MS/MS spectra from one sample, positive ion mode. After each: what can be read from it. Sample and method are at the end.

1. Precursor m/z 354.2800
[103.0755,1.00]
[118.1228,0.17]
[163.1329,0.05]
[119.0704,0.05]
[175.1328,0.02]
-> Low-mass fragments fit 163.1329 C8H19O3+, 119.0704 C5H11O3+, 118.1228 C6H16NO+. Observed at 82.1 min.

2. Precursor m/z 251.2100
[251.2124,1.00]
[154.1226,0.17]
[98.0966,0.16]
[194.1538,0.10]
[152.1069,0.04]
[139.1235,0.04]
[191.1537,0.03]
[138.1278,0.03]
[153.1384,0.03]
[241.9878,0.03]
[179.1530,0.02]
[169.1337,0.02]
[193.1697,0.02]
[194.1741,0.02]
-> Formula candidates: C15H27N2O+ 0.86. Top candidate: [M+H]+ of C15H26N2O. Under C15H27N2O+: assigned ions: 194.1538 C12H20NO+, 193.1697 C12H21N2+, 191.1537 C12H19N2+, 169.1337 C9H17N2O+, 154.1226 C9H16NO+, 153.1384 C9H17N2+, 152.1069 C9H14NO+, 139.1235 C8H15N2+, 138.1278 C9H16N+, 98.0966 C6H12N+. Observed at 82.2 min.

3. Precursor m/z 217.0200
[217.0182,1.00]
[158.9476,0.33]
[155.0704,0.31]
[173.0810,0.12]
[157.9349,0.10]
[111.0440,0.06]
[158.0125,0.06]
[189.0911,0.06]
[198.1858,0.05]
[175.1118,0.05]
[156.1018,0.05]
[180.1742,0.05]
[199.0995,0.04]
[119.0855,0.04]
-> No confident match or formula. Observed at 82.2 min.

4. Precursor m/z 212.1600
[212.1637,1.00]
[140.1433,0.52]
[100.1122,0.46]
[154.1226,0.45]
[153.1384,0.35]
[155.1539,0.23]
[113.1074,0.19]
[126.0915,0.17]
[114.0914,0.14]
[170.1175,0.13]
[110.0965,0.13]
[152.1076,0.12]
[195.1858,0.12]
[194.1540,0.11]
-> Unassigned. Observed at 82.3 min.

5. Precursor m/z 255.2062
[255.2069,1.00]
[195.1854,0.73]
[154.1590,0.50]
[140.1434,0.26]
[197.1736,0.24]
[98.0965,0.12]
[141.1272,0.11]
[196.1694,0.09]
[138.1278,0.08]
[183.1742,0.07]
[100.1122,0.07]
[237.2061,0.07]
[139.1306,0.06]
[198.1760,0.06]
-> Neutral losses: C2H4O2 to 195.1854. Low-mass fragments fit 154.1590 C10H20N+, 140.1434 C9H18N+, 138.1278 C9H16N+, 100.1122 C6H14N+, 98.0965 C6H12N+. Formula candidates: C14H27N2O2+ 0.26. Observed at 82.3 min.

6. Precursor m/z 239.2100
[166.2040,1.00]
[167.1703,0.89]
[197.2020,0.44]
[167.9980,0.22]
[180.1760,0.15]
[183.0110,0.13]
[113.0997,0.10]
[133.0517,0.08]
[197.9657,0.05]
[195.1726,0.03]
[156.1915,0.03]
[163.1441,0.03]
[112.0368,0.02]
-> Composition C14H27N2O+; not identified further. A better scan would help confirm this. Observed at 82.3 min.

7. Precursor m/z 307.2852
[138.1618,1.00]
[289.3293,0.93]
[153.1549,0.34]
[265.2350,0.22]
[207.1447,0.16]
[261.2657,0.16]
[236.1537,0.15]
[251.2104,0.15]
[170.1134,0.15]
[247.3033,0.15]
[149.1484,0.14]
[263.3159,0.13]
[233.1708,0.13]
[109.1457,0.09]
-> Composition C18H35N4+; not identified further. A better scan would help confirm this. Much of the strong signal is not assigned to this ion. Observed at 82.4 min.

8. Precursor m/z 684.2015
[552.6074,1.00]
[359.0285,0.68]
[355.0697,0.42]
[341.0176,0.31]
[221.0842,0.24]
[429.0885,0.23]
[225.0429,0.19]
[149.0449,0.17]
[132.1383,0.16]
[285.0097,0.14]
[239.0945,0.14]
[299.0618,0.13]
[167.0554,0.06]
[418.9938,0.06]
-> Likely siloxane background ion. Observed at 82.5 min.

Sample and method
Organism: Homo sapiens
MS platform: LTQ Orbitrap Velos
Preparation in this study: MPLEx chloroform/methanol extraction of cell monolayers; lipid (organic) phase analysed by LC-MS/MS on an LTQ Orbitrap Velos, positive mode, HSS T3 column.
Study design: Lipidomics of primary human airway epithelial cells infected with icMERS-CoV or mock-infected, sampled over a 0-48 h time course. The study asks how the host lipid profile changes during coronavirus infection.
Sample: method: lipidomics LC-MS/MS positive mode, HSS T3 column, LTQ Orbitrap Velos; material: primary human airway epithelial cells; treatment: icMERS-CoV infection; time: 36 h
Study: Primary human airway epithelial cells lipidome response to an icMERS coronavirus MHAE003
